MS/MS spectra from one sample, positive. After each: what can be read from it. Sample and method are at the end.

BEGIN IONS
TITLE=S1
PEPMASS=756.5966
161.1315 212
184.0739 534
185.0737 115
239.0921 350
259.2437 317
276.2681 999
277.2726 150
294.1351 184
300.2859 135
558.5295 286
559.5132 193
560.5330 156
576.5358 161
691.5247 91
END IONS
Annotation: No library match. No confident formula. Precursor loses C6H12O6 to 576.5358. Low-mass fragments fit 161.1315 C12H17+. RT = 559 s

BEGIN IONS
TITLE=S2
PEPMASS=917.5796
551.2650 999 C33H35N4O4+
552.2690 502 C30H38N3O7+
553.2798 117 C33H37N4O4+
579.2609 52 C34H35N4O5+
606.2520 63
607.2537 103 C35H35N4O6+
608.2615 43 C37H38NO7+
638.2786 53
639.2789 472 C36H39N4O7+
640.2848 162
830.5719 98
831.5732 53 C53H75N4O4+ (loss of C3H2O3)
885.5511 90 C55H73N4O6+ (loss of CH4O)
917.5774 562 precursor
END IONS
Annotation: Ion formula probably C56H77N4O7+. RT = 563 s.
Ranked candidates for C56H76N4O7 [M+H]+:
- 0.16 C=Cc1c(C)c2cc3nc(c4c5nc(cc6[nH]c(cc1[nH]2)c(C)c6CC)C(C)=C5C(=O)OC4(OC)C(=O)OC)C(CCC(=O)OCC=C(C)CCCC(C)CCCC(C)CCCC(C)C)C3C
- 0.06 C=Cc1c2[nH]c(c1C)C=C1N=C(C(=C(O)C(=O)OC)C3=NC(=CC4=NC(=C2)C(C)=C4CC)C(C)=C3C(=O)OC)C(CCC(=O)OCC=C(C)CCCC(C)CCCC(C)CCCC(C)C)C1C
- 0.78 not listed

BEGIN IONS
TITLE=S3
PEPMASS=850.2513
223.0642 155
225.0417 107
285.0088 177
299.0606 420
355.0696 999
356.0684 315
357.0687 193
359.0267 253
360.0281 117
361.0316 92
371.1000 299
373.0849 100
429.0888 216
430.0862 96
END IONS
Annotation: Reads as siloxane background ion. RT = 568 s

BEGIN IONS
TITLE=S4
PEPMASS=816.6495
245.2237 179
262.2520 248 C18H32N+
263.2309 144
280.2576 283
281.2650 194
298.2694 187
356.3557 110
398.3865 106
428.3640 124 C29H48O2+•
618.5690 273 C36H76NO6+
636.5884 999 C40H78NO4+
637.5891 350
638.5942 176
654.6047 317 C40H80NO5+
END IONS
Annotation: Likely formula C46H89NO10 ([M+H]+, ion C46H90NO10+). A better scan would help confirm this. RT = 591 s

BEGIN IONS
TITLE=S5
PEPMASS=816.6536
137.0975 118
245.2244 110
262.2511 252 C18H32N+
263.2492 107
280.2657 337
281.2639 241
298.2773 254
356.3524 191 C22H46NO2+
618.5760 329 C44H74O+•
618.6038 246
636.5899 999 C40H78NO4+
637.5916 584 C44H77O2+
654.5984 654 C40H80NO5+
655.6049 165 C44H79O3+
END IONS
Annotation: Probably HexCer 40:1;O4, C46H89NO10, as [M+H]+. RT = 593 s

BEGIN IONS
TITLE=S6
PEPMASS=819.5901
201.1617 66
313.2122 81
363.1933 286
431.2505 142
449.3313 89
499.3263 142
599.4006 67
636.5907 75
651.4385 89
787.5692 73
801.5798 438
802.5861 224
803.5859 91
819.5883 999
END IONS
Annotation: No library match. No confident formula. Precursor loses H2O to 801.5798. RT = 598 s

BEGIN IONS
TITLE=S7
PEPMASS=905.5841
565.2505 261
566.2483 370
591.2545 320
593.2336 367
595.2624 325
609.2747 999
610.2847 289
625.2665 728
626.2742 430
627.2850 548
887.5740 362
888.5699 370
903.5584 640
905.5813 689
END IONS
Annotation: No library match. No confident formula. Precursor loses H2O to 887.5740. RT = 611 s

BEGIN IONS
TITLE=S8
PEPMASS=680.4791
383.1421 59 C22H24O4P+
439.2018 226 C26H32O4P+
440.2061 37
495.2649 999 C30H40O4P+
496.2687 283
497.2677 49
551.3280 880 C34H48O4P+
552.3295 295
553.3361 52
607.3908 686 C38H56O4P+ (loss of C4H11N)
608.3920 260
609.3932 48
663.4546 363 C42H64O4P+ (loss of NH3)
664.4570 190 C42H65O4P+•
END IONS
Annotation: [M+NH4]+ of C42H63O4P, probably Tris(2,4-di-tert-butylphenyl)phosphate, CC(C)(C)c1ccc(OP(=O)(Oc2ccc(C(C)(C)C)cc2C(C)(C)C)Oc2ccc(C(C)(C)C)cc2C(C)(C)C)c(C(C)(C)C)c1. RT = 619 s.
Ranked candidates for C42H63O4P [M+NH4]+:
- 0.80 Tris(2,4-di-tert-butylphenyl)phosphate, CC(C)(C)c1ccc(OP(=O)(Oc2ccc(C(C)(C)C)cc2C(C)(C)C)Oc2ccc(C(C)(C)C)cc2C(C)(C)C)c(C(C)(C)C)c1
- 0.20 not listed

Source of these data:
Sample origin: Acer (maple)
Instrument: maXis
Extract: DCM:MeOH 2:1
Method: maXis Q-TOF, C18, positive ESI
Material: maple leaves
Dataset: 3DAtta texana fungus garden
Tags: Atta texana, Fungus-growing Atta texana
